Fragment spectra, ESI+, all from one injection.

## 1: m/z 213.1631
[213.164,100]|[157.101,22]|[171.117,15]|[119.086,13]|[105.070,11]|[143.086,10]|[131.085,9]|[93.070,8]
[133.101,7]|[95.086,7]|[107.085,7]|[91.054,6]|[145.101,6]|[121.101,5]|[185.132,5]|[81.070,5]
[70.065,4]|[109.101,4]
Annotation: Precursor loses C2H4 to 185.132, C3H6 to 171.117, C4H8 to 157.101, C5H8 to 145.101. By mass alone: 171.117 C13H15+, 157.101 C12H13+, 145.101 C11H13+, 143.086 C11H11+, 133.101 C10H13+, 131.085 C10H11+, 121.101 C9H13+, 119.086 C9H11+, 109.101 C8H13+, 107.085 C8H11+, 105.070 C8H9+, 95.086 C7H11+, 93.070 C7H9+, 91.054 C7H7+, 81.070 C6H9+. It comes off at 4.3 min.

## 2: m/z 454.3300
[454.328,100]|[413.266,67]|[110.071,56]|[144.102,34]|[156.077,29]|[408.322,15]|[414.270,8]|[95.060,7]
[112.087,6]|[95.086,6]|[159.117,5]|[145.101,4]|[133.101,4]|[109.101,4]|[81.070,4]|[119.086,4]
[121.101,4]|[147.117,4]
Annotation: By mass alone: 159.117 C12H15+, 156.077 C6H10N3O2+, 147.117 C11H15+, 145.101 C11H13+, 144.102 C7H14NO2+, 133.101 C10H13+, 121.101 C9H13+, 119.086 C9H11+, 112.087 C5H10N3+, 110.071 C5H8N3+, 109.101 C8H13+, 95.086 C7H11+, 95.060 C5H7N2+, 81.070 C6H9+. It comes off at 4.3 min.

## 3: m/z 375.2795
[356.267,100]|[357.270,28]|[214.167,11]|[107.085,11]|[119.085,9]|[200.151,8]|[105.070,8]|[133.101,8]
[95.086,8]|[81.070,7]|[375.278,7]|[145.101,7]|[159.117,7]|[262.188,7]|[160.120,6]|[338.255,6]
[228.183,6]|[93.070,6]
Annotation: By mass alone: 159.117 C12H15+, 145.101 C11H13+, 133.101 C10H13+, 119.085 C9H11+, 107.085 C8H11+, 105.070 C8H9+, 95.086 C7H11+, 93.070 C7H9+, 81.070 C6H9+. It comes off at 4.3 min.

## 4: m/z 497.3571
[497.358,100] <C27H49N2O6+ (precursor)>|[479.348,30] <C27H47N2O5+ (H2O lost)>|[461.335,17] <C27H45N2O4+ (2 H2O lost)>|[267.120,13]|[417.238,4]|[237.160,4] <C13H21N2O2+>|[81.070,3] <C6H9+>|[480.348,3]
[84.081,3] <C5H10N+>|[93.070,2] <C7H9+>|[191.154,2] <C12H19N2+>|[303.197,2]|[95.085,2] <C7H11+>|[151.112,2] <C10H15O+>|[307.239,2] <C18H31N2O2+ (C9H18O4 lost)>|[83.086,2] <C6H11+>
[125.097,2] <C8H13O+>|[248.984,2]
Annotation: Ion formula probably C27H49N2O6+. It comes off at 4.3 min.

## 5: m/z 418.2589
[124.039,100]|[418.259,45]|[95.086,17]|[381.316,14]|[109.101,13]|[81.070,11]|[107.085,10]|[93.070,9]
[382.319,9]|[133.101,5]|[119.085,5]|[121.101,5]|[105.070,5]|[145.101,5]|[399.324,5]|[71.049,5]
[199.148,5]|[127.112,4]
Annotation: Formula candidates: C24H36NO5+, score 0.58. Under C24H36NO5+: assigned ions: 199.148 C15H19+, 145.101 C11H13+, 133.101 C10H13+, 127.112 C8H15O+, 121.101 C9H13+, 119.085 C9H11+, 109.101 C8H13+, 107.085 C8H11+, 105.070 C8H9+, 95.086 C7H11+, 93.070 C7H9+, 81.070 C6H9+, 71.049 C4H7O+. It comes off at 4.3 min.

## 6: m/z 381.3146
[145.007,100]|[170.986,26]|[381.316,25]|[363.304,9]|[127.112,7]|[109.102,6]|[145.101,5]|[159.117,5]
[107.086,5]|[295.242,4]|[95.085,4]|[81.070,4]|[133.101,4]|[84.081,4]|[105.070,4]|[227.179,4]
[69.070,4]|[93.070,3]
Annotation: The ion is C27H41O+. Some main peaks are unassigned, so the spectrum may be mixed. It comes off at 4.4 min.

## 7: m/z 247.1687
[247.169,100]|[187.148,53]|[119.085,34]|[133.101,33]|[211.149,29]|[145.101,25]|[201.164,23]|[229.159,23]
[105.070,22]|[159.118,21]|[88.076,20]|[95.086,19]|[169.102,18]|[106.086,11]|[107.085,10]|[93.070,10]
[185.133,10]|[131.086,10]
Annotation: Precursor loses H2O to 229.159, 2 H2O to 211.149, CH2O2 to 201.164, C2H4O2 to 187.148. By mass alone: 145.101 C11H13+, 133.101 C10H13+, 131.086 C10H11+, 119.085 C9H11+, 107.085 C8H11+, 105.070 C8H9+, 95.086 C7H11+, 93.070 C7H9+. It comes off at 4.4 min.

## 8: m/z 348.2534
[348.255,100] <C21H34NO3+ (precursor)>|[329.211,13]|[151.075,13] <C9H11O2+ (C12H23NO lost)>|[135.117,13] <C10H15+>|[159.117,10] <C12H15+ (C9H19NO3 lost)>|[330.214,10]|[311.200,8]|[81.070,8] <C6H9+>
[149.133,8] <C11H17+ (C10H17NO3 lost)>|[265.143,7]|[95.085,7] <C7H11+>|[107.086,7] <C8H11+>|[109.101,6] <C8H13+>|[265.196,5] <C20H25+ (CH9NO3 lost)>|[152.079,5]|[93.070,5] <C7H9+>
[105.070,5] <C8H9+>|[312.204,5]
Annotation: Ion formula probably C21H34NO3+. It comes off at 4.4 min.

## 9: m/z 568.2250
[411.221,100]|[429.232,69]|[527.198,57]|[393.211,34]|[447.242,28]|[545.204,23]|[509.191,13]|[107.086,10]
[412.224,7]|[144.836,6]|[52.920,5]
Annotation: By mass alone: 107.086 C8H11+. It comes off at 4.4 min.

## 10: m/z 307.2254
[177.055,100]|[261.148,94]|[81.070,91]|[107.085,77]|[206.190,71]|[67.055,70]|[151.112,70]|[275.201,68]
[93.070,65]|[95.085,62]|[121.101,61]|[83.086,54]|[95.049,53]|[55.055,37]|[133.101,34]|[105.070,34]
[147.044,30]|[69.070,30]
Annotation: Precursor loses CH4O to 275.201. By mass alone: 151.112 C10H15O+, 133.101 C10H13+, 121.101 C9H13+, 107.085 C8H11+, 105.070 C8H9+, 95.085 C7H11+, 95.049 C6H7O+, 93.070 C7H9+, 83.086 C6H11+, 81.070 C6H9+, 69.070 C5H9+, 67.055 C5H7+, 55.055 C4H7+. It comes off at 4.4 min.

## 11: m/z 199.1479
[199.148,100] <C15H19+ (precursor)>|[74.097,42]|[157.101,30] <C12H13+ (C3H6 lost)>|[143.086,25] <C11H11+ (C4H8 lost)>|[100.076,18]|[171.117,15] <C13H15+ (C2H4 lost)>|[91.054,12] <C7H7+ (C8H12 lost)>|[93.070,3] <C7H9+ (C8H10 lost)>
[92.058,3]|[156.094,3]|[145.957,3]|[83.086,3] <C6H11+ (C9H8 lost)>|[116.962,3]|[52.037,2]
Annotation: The ion is C15H19+. It comes off at 4.4 min.

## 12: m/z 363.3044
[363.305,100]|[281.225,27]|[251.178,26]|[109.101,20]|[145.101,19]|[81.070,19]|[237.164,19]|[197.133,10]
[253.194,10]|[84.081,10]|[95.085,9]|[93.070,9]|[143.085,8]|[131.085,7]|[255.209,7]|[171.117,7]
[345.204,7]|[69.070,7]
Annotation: By mass alone: 171.117 C13H15+, 145.101 C11H13+, 143.085 C11H11+, 131.085 C10H11+, 109.101 C8H13+, 95.085 C7H11+, 93.070 C7H9+, 84.081 C5H10N+, 81.070 C6H9+, 69.070 C5H9+. It comes off at 4.4 min.

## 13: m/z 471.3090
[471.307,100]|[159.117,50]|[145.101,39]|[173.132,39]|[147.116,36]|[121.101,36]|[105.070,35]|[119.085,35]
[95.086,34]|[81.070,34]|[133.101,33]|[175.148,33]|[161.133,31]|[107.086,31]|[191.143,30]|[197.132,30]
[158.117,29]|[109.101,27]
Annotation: By mass alone: 173.132 C13H17+, 161.133 C12H17+, 159.117 C12H15+, 158.117 C8H16NO2+, 147.116 C11H15+, 145.101 C11H13+, 133.101 C10H13+, 121.101 C9H13+, 119.085 C9H11+, 109.101 C8H13+, 107.086 C8H11+, 105.070 C8H9+, 95.086 C7H11+, 81.070 C6H9+. It comes off at 4.4 min.

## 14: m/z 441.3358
[72.081,100]|[91.054,100] <C7H7+>|[348.217,34]|[349.219,25]|[177.055,24] <C10H9O3+>|[95.085,22] <C7H11+>|[109.101,16] <C8H13+>|[107.086,14] <C8H11+>
[145.101,14] <C11H13+>|[145.028,13] <C9H5O2+>|[119.086,13] <C9H11+>|[81.070,12] <C6H9+>|[159.117,12] <C12H15+>|[121.101,12] <C9H13+>|[92.058,11]|[93.070,11] <C7H9+>
[149.096,10] <C10H13O+>|[173.133,9] <C13H17+>
Annotation: Ion formula probably C29H45O3+. It comes off at 4.4 min.

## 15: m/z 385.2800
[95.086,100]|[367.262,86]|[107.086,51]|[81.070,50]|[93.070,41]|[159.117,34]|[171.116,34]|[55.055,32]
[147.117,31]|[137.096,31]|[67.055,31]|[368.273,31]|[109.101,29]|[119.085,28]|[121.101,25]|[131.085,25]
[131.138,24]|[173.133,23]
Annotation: By mass alone: 173.133 C13H17+, 171.116 C13H15+, 159.117 C12H15+, 147.117 C11H15+, 137.096 C9H13O+, 131.085 C10H11+, 121.101 C9H13+, 119.085 C9H11+, 109.101 C8H13+, 107.086 C8H11+, 95.086 C7H11+, 93.070 C7H9+, 81.070 C6H9+, 67.055 C5H7+, 55.055 C4H7+. It comes off at 4.4 min.

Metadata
Organism: Mus musculus
MS platform: Q Exactive
Study design: Fecal metabolomics of male C57BL/6N mice in a sleep deprivation and social defeat stress study, sampled at four time points (surgery, pre-sleep deprivation, post-stress, necropsy). Mice received either MV or BBS treatment, and control groups include ad libitum sleep and home cage animals.
Preparation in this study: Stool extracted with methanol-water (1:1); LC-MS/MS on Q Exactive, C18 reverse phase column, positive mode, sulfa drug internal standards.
Material: stool
Strain: C57BL/6N
Sleep: ad libitum
Extract: methanol-water (1:1)
Treatment: BBS (control)
Method: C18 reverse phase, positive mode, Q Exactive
Time: surgery
Latitude and longitude as deposited: 42.06 N, 87.67 W
Project: ONR Primary - Stool
